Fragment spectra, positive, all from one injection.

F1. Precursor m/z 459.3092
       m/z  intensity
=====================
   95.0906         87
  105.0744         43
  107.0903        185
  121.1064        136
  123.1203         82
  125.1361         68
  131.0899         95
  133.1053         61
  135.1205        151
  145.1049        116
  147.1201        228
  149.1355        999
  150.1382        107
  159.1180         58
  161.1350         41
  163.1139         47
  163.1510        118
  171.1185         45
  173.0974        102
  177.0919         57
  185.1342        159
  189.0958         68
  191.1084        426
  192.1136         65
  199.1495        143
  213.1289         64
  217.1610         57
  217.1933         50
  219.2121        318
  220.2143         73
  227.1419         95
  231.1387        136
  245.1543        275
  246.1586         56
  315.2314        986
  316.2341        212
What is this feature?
Ion C28H43O5+, likely [M+H]+ of C28H42O5; structure open. Class: Prenol lipids. A better scan would help confirm this. Retention 437 s.
Assigned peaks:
159.1180 C12H15+
171.1185 C13H15+
173.0974 C12H13O+
177.0919 C11H13O2+
185.1342 C14H17+
191.1084 C12H15O2+
199.1495 C15H19+
213.1289 C15H17O+
217.1610 C15H21O+
219.2121 C16H27+
231.1387 C15H19O2+
245.1543 C16H21O2+
315.2314 C21H31O2+
Candidates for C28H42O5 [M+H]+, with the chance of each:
Chaxine B, CC(C)C(C)C=CC(C)C1CCC2C(=CC(=O)OC3(C)CCC(O)CC3=O)C(=O)CCC21C 34%
CC(C)C(C)C=CC(C)C1CCC2C(=CC(=O)OC3CCC(C)(O)C(=O)C3)C(=O)CCC21C 17%
none of these 49%

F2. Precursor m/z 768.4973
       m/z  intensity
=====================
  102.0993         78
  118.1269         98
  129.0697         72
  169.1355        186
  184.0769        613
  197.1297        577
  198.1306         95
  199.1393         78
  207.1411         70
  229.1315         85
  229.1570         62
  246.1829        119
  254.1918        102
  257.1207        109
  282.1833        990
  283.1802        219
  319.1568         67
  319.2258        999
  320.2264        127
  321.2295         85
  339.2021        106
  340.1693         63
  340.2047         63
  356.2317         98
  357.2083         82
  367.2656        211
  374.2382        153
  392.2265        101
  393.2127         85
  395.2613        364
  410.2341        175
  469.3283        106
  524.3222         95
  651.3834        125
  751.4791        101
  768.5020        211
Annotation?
Neutral losses: NH3 to 751.4791. By mass alone: 169.1355 C9H17N2O+. Formula: undetermined. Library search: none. Retention 393 s.

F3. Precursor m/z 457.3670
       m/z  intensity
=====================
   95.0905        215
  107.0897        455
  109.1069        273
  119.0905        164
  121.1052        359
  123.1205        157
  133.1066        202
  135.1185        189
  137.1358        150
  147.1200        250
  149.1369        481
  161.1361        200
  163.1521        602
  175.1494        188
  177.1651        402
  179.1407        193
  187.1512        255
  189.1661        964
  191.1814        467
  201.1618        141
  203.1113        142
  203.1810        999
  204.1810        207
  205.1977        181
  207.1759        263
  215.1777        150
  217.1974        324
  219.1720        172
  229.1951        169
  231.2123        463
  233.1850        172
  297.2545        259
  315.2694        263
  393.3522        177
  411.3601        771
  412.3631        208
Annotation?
Ion formula C30H49O3+; adduct and structure open. A better scan would help confirm this. Some main peaks are unassigned, so the spectrum may be mixed. Retention 433 s.

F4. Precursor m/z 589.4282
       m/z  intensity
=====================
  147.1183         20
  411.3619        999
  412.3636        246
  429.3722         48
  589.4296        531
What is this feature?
Ion formula probably C30H62NaO9+. This ion alone may not settle the call. Retention 439 s.

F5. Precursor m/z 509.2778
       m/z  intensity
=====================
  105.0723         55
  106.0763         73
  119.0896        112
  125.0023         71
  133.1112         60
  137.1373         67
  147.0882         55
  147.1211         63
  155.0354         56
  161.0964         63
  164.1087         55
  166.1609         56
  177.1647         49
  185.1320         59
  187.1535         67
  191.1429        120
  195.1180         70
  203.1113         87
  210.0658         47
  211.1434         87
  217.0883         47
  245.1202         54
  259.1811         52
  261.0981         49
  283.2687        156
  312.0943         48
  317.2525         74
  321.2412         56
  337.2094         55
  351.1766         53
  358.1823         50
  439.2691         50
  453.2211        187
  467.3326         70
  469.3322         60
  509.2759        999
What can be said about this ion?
Neutral losses: C4H8 to 453.2211. By mass alone: 166.1609 C11H20N+, 164.1087 C10H14NO+, 155.0354 C7H7O4+. Formula: undetermined. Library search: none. Retention 409 s.

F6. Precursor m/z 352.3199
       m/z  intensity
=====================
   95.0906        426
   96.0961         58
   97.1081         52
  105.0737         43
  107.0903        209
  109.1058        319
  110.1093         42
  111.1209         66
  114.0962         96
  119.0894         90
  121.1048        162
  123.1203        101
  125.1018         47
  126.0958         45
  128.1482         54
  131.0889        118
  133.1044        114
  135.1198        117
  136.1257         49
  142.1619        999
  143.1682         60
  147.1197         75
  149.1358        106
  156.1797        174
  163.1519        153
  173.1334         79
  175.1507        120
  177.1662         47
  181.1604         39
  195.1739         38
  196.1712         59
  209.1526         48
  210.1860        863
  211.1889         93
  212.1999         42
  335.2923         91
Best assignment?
Ion formula C22H42NO2+; adduct and structure open. A better scan would help confirm this. Some main peaks are unassigned, so the spectrum may be mixed. Retention 419 s.

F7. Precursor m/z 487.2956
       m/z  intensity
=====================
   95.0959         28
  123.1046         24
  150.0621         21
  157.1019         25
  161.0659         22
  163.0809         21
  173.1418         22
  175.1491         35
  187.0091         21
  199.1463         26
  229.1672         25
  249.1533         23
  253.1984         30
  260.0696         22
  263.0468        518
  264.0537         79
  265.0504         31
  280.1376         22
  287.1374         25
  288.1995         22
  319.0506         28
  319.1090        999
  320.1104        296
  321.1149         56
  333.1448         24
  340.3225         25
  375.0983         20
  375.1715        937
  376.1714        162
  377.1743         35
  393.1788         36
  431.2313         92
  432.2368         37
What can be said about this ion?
Tentatively CC(C)(C)c1cc2c(c(C(C)(C)C)c1)OP(=O)(O)Oc1c(cc(C(C)(C)C)cc1C(C)(C)C)C2 (C29H43O4P, [M+H]+). Retention 405 s.
Assigned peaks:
263.0468 C13H12O4P+
319.1090 C17H20O4P+
375.1715 C21H28O4P+
Candidates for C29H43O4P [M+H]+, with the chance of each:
CC(C)(C)c1cc2c(c(C(C)(C)C)c1)OP(=O)(O)Oc1c(cc(C(C)(C)C)cc1C(C)(C)C)C2 56%
none of these 44%

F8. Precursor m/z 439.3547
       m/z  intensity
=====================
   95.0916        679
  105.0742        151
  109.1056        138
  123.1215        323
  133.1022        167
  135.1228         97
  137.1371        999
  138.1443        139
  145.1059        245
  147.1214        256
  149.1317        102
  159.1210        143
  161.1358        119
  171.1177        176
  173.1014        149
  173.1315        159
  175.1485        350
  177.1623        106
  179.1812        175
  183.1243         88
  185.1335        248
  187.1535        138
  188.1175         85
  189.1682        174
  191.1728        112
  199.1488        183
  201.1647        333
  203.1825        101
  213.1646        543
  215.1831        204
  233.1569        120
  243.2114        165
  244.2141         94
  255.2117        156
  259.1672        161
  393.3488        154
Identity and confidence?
Ion formula C30H47O2+; adduct and structure open. A better scan would help confirm this. Some main peaks are unassigned, so the spectrum may be mixed. Retention 428 s.

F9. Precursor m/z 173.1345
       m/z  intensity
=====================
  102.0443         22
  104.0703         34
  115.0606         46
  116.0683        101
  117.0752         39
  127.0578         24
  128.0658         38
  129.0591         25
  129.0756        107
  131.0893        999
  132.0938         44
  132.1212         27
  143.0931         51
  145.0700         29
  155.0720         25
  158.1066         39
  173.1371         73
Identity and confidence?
Neutral losses: C3H6 to 131.0893. Formula candidates: C10H21S+, score 0.08. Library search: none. Retention 397 s.

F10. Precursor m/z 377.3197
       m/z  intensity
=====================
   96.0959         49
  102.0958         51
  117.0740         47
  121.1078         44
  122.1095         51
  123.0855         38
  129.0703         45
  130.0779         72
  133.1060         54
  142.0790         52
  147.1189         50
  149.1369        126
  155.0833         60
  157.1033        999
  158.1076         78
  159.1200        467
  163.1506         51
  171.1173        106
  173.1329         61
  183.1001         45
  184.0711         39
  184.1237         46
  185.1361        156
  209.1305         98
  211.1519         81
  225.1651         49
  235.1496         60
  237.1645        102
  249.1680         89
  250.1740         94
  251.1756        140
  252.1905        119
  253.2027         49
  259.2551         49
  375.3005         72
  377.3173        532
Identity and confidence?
By mass alone: 173.1329 C13H17+, 171.1173 C13H15+. Formula: undetermined. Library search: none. Retention 416 s.

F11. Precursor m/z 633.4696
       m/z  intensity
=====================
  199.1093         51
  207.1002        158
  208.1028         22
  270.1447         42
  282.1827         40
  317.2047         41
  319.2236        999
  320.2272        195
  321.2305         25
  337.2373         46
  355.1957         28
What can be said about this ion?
Ion formula probably C36H66NaO7+. This ion alone may not settle the call. Retention 390 s.

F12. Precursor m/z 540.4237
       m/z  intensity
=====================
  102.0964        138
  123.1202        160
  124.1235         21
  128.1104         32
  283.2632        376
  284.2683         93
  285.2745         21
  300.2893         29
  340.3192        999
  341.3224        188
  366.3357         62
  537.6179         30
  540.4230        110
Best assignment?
Ion formula probably C31H58NO6+. A better scan would help confirm this. Retention 411 s.

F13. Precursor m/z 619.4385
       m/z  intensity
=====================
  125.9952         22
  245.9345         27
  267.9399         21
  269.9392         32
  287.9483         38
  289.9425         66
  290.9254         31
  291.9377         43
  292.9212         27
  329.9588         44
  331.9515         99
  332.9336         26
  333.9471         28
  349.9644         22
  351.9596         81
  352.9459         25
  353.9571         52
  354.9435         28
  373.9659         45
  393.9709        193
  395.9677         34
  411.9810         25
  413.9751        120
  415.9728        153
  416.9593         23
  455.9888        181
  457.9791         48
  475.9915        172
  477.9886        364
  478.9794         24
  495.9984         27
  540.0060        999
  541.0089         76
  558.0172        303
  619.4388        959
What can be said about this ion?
Ion formula probably C31H64NaO10+. This ion alone may not settle the call. Some main peaks are unassigned, so the spectrum may be mixed. Retention 418 s.

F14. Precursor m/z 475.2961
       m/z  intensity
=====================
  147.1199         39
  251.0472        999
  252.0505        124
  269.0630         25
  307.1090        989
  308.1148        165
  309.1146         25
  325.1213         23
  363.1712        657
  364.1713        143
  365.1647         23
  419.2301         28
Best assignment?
Tentatively bis(2,4-ditert-butylphenyl) hydrogen phosphate, CC(C)(C)c1ccc(OP(=O)(O)Oc2ccc(C(C)(C)C)cc2C(C)(C)C)c(C(C)(C)C)c1 (C28H43O4P, [M+H]+). Class: Organic phosphoric acids and derivatives. A better scan would help confirm this. Retention 421 s.
Assigned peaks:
251.0472 C12H12O4P+
307.1090 C16H20O4P+
Candidates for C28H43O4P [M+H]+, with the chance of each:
bis(2,4-ditert-butylphenyl) hydrogen phosphate, CC(C)(C)c1ccc(OP(=O)(O)Oc2ccc(C(C)(C)C)cc2C(C)(C)C)c(C(C)(C)C)c1 65%
none of these 35%

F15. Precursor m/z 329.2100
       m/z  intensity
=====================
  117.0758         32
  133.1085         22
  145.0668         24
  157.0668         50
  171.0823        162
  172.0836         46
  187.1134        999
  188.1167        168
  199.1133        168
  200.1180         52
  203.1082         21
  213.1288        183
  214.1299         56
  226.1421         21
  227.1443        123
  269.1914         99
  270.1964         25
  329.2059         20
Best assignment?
Tentatively methyl 7-oxodehydroabietate, COC(=O)C1(C)CCCC2(C)c3ccc(C(C)C)cc3C(=O)CC12 (C21H28O3, [M+H]+). Retention 400 s.
Assigned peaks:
171.0823 C12H11O+
187.1134 C13H15O+
199.1133 C14H15O+
213.1288 C15H17O+
227.1443 C16H19O+
269.1914 C19H25O+ loss of C2H4O2
Candidates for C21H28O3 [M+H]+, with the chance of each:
methyl 7-oxodehydroabietate, COC(=O)C1(C)CCCC2(C)c3ccc(C(C)C)cc3C(=O)CC12 53%
Cc1c(C(C)C)ccc2c1C(=O)CC1C(C)(C(=O)O)CCCC21C 4%
none of these 43%

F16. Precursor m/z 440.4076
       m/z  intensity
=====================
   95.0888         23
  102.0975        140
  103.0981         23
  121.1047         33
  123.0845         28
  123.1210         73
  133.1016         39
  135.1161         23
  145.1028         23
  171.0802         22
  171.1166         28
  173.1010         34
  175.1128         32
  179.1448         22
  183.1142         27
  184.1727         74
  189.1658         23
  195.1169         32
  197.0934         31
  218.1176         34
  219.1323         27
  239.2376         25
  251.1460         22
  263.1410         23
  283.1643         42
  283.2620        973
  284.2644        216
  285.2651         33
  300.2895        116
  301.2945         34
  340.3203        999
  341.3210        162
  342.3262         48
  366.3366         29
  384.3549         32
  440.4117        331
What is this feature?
Ion formula C27H54NO3+; adduct and structure open. A better scan would help confirm this. Retention 404 s.

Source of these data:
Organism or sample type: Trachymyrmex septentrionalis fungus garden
Acquired on: maXis
Extract: dichloromethane:methanol 2:1
Material: fungus garden
Time: day 2
Treatment: untreated (dry)
Data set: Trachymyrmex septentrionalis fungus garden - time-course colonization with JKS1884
